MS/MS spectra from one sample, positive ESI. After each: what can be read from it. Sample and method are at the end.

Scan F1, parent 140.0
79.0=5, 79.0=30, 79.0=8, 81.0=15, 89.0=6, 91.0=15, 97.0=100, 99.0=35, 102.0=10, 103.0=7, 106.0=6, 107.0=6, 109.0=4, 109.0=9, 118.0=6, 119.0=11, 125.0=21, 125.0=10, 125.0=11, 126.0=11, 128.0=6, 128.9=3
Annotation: Best ion formula, uncertain: C2H7NO4P+. A better scan would help confirm this. RT = 34 s

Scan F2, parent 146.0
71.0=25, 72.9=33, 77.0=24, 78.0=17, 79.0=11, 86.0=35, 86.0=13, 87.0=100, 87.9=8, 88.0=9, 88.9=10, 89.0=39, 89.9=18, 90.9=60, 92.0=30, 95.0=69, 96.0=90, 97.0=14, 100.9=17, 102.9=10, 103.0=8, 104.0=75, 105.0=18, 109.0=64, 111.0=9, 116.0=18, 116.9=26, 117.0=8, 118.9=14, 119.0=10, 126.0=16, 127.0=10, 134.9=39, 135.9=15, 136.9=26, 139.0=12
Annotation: Likely inorganic or metal-containing ion. A better scan would help confirm this. RT = 106 s

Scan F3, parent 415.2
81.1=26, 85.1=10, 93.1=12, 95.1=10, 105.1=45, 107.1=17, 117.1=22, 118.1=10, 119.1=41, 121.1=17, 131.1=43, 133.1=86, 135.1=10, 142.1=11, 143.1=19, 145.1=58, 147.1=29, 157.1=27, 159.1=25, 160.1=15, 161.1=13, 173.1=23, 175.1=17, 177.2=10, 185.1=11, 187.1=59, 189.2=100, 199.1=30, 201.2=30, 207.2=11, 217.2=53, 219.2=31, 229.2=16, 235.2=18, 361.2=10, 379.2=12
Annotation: Best ion formula, uncertain: C21H35O8+. RT = 115 s

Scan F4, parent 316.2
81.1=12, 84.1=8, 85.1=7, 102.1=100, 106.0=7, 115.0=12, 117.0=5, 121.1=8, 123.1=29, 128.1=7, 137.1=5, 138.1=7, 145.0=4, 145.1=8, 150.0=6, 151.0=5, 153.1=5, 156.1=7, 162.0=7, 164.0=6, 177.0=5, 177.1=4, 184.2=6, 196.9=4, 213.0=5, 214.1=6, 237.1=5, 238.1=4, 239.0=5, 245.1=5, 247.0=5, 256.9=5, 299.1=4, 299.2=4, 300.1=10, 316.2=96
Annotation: Likely formula C16H29NO5 ([M+H]+, ion C16H30NO5+). A better scan would help confirm this. RT = 123 s.
Chance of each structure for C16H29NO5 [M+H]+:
- COC(=O)CCC(=O)OCCN1C(C)(C)CC(O)CC1(C)C: 0.09
- CC1(C)CC(OC(=O)CCCC(=O)O)CC(C)(C)N1CCO (in silico): 0.03
- something else: 0.88

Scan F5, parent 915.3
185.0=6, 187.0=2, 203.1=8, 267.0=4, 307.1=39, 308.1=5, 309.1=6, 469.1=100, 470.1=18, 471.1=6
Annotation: [2M+Na]+ of C19H26O12; a weak lead is Gaultherin, COC(=O)c1ccccc1OC1OC(COC2OCC(O)C(O)C2O)C(O)C(O)C1O or something close to it. This ion alone may not settle the call. RT = 126 s

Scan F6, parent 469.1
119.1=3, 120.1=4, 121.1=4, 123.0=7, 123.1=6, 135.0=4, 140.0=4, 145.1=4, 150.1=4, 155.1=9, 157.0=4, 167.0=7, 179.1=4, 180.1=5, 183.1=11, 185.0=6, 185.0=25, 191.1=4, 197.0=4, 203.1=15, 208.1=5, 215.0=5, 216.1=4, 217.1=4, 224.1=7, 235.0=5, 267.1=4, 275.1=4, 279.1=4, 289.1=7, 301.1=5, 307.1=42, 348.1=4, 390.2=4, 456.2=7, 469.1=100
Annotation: Best ion formula, uncertain: C19H26NaO12+. RT = 128 s

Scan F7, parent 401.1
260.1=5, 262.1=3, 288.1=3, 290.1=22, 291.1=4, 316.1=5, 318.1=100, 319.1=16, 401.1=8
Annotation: Likely metal adduct ion. RT = 134 s

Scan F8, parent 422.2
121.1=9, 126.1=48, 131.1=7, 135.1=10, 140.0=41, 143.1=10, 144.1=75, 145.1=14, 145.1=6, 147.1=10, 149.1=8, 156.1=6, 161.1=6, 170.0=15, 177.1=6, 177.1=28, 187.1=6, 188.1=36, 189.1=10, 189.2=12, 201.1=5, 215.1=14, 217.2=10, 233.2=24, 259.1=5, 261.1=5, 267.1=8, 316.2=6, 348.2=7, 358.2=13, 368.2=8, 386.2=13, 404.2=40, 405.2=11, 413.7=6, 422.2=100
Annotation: Best ion formula, uncertain: C22H32NO7+. RT = 148 s

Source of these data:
Acquired on: Maxis II HD Bruker q-TOF
Run type: standard
Project: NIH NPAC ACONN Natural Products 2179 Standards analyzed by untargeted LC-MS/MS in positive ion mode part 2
